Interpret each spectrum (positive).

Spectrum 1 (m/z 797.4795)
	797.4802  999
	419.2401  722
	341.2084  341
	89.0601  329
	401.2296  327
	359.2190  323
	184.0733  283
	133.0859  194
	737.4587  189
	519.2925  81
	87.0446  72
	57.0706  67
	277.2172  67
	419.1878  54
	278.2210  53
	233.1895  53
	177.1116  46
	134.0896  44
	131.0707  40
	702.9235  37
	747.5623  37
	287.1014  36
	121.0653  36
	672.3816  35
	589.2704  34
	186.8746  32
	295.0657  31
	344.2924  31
Neutral losses: C2H4O2 to 737.4587. By mass alone: 131.0707 C6H11O3+, 89.0601 C4H9O2+, 87.0446 C4H7O2+, 57.0706 C4H9+. Often a marker: 89.0601 (polyethylene glycol unit); isomers are possible. Elutes at 8.1 min.

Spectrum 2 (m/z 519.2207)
	519.2200  999 [C25H36NaO10+ (precursor)]
	291.1203  132 [C14H20NaO5+]
	444.1754  85 [C22H29NaO8+•]
	307.1151  57 [C14H20NaO6+]
	233.0786  53 [C11H14NaO4+]
	299.0619  49
	234.0869  33 [C11H15NaO4+•]
	277.1040  31 [C13H18NaO5+]
	167.0552  24 [C5H11O6+]
	189.0518  20 [C9H10NaO3+]
	353.3735  18
	252.2914  17
	511.6577  17
	80.0861  16
	241.8746  16
Ion formula probably C25H36NaO10+. A better scan would help confirm this. (p = 0.72). Elutes at 5.2 min.

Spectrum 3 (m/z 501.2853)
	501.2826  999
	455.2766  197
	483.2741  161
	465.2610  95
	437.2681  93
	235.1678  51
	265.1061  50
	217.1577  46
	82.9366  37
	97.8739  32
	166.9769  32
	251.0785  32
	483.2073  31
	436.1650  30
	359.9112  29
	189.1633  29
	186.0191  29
Neutral losses: H2O to 483.2741, CH2O2 + H2O to 437.2681. Elutes at 7.3 min.

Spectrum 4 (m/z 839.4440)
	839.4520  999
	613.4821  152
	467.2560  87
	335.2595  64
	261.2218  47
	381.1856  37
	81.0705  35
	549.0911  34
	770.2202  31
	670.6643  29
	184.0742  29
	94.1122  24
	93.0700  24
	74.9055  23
By mass alone: 93.0700 C7H9+, 81.0705 C6H9+. Elutes at 8.0 min.

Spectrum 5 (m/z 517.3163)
	517.3167  999 [C30H45O7+ (precursor)]
	499.3056  793 [C30H43O6+]
	481.2948  136 [C30H41O5+]
	265.1441  100 [C15H21O4+]
	463.2839  100 [C30H39O4+]
	453.2982  95 [C29H41O4+]
	233.1533  91 [C15H21O2+]
	191.1422  78 [C13H19O+]
	435.0978  70
	173.1317  67 [C13H17+]
	471.3101  66 [C29H43O5+]
	189.1638  66 [C14H21+]
	187.1483  63 [C14H19+]
	435.2884  51 [C29H39O3+]
	203.1413  49
	201.1268  46 [C14H17O+]
	219.1395  44
	372.9983  40
	119.0868  37
Likely formula C30H44O7 ([M+H]+, ion C30H45O7+). (p = 0.78). Elutes at 5.5 min.

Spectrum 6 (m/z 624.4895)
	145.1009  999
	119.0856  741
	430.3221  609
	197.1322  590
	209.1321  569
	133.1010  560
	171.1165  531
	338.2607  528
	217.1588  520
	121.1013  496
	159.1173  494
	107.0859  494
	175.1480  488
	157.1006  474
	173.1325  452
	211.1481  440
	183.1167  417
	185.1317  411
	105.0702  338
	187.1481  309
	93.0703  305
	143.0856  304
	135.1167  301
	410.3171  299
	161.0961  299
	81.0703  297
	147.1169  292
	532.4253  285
By mass alone: 173.1325 C13H17+, 171.1165 C13H15+, 159.1173 C12H15+, 157.1006 C12H13+, 147.1169 C11H15+, 145.1009 C11H13+, 143.0856 C11H11+, 135.1167 C10H15+, 133.1010 C10H13+, 121.1013 C9H13+, 119.0856 C9H11+, 107.0859 C8H11+, 105.0702 C8H9+, 93.0703 C7H9+, 81.0703 C6H9+. Elutes at 8.0 min.

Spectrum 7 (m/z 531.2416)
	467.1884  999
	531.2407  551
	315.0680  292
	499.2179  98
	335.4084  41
Ranked ion formulas (unconfirmed): C29H39O7S+ (69% of fragment height). Elutes at 5.3 min.

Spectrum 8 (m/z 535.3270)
	499.3064  999 [C30H43O6+]
	457.2947  772 [C28H41O5+]
	453.2974  149
	517.3188  139 [C30H45O7+]
	435.2917  128 [C29H39O3+]
	471.3099  117 [C29H43O5+]
	481.2956  109 [C30H41O5+]
	407.2938  95 [C28H39O2+]
	535.3245  74 [C30H47O8+ (precursor)]
	384.3885  64
	327.1668  61
	419.1065  60
	82.9342  50
	54.0753  44
Likely formula C30H46O8 ([M+H]+, ion C30H47O8+). (p = 0.73). Elutes at 5.4 min.
Chance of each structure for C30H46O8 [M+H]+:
  CC1(C)CCC2(C(=O)O)C(O)CC3(C)C(=CCC4C5(C)CC(O)C(O)C(CO)(C(=O)O)C5CCC43C)C2C1, p=0.17
  CC1CCC2(C(=O)O)CCC3(C)C(=CCC4C5(C)CC(O)C(O)C(CO)(C(=O)O)C5CCC43C)C2C1(C)O, p=0.08
  other, p=0.75

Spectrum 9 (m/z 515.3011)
	515.3009  999 [C30H43O7+ (precursor)]
	219.1383  165 [C14H19O2+]
	265.1428  140 [C15H21O4+]
	469.2955  104 [C29H41O5+]
	173.1329  87 [C13H17+]
	249.1489  85 [C15H21O3+]
	423.2878  82 [C28H39O3+]
	159.1167  78 [C12H15+]
	439.2866  67 [C28H39O4+]
	201.1263  57
	175.1482  56 [C13H19+]
	247.1324  55 [C15H19O3+]
	231.1366  53
	497.2913  51 [C30H41O6+]
	485.2890  48 [C29H41O6+]
	205.1581  41 [C14H21O+]
	191.1438  40 [C13H19O+]
	119.0854  31 [C9H11+]
	140.0423  30
	433.2735  30 [C29H37O3+]
	272.8851  30
	178.8528  29
	314.2668  29
	262.0608  28
	221.1535  28 [C14H21O2+]
	187.1485  28 [C14H19+]
	73.9712  22
Likely formula C30H42O7 ([M+H]+, ion C30H43O7+). (p = 0.72). Elutes at 6.0 min.

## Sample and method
Organism or sample type: Theobroma cacao
Acquired on: Orbitrap Fusion
Material: stem
Setting: botanical garden, adult live plants
Data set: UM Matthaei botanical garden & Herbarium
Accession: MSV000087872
